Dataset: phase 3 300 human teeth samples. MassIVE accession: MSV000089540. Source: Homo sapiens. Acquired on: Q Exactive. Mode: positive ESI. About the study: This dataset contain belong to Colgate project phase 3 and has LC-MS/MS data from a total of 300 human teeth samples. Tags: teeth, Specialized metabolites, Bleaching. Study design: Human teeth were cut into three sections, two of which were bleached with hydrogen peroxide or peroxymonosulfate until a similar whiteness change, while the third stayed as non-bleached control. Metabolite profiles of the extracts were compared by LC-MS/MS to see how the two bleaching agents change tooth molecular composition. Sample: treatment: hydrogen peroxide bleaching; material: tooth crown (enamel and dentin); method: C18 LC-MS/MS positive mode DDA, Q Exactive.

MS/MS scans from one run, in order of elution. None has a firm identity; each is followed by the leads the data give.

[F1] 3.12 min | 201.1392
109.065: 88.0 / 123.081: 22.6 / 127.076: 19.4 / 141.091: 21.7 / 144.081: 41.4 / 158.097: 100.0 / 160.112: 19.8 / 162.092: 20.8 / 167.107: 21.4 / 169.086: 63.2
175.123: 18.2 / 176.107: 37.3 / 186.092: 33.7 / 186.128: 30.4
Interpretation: Best ion formula, uncertain: C13H17N2+. This scan alone may not settle the call. Some main peaks are unassigned, so the spectrum may be mixed.

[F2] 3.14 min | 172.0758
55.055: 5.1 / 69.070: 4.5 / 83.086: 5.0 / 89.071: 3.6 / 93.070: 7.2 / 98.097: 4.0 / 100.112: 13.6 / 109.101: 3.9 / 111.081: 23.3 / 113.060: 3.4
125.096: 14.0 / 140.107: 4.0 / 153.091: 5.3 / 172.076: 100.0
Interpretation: Composition C11H10NO+; not identified further. This ion alone may not settle the call.

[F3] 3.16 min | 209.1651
70.065: 3.9 [C4H8N+] / 82.065: 1.9 [C5H8N+] / 84.081: 3.1 [C5H10N+] / 109.065: 1.8 [C7H9O+] / 110.060: 10.7 [C6H8NO+ loss of C6H13N] / 123.081: 2.7 [C8H11O+ loss of C4H10N2] / 138.055: 3.9 / 150.092: 2.0 [C9H12NO+ loss of C3H9N] / 164.107: 4.4 [C10H14NO+ loss of C2H7N] / 167.118: 1.6 [C9H15N2O+ loss of C3H6]
183.150: 3.6 [C10H19N2O+ loss of C2H2] / 192.102: 5.0 / 192.138: 2.1 [C12H18NO+ loss of NH3] / 209.165: 100.0 [C12H21N2O+ (precursor)]
Interpretation: Likely formula C12H17NO ([M+NH4]+, ion C12H21N2O+). Confidence 0.84.
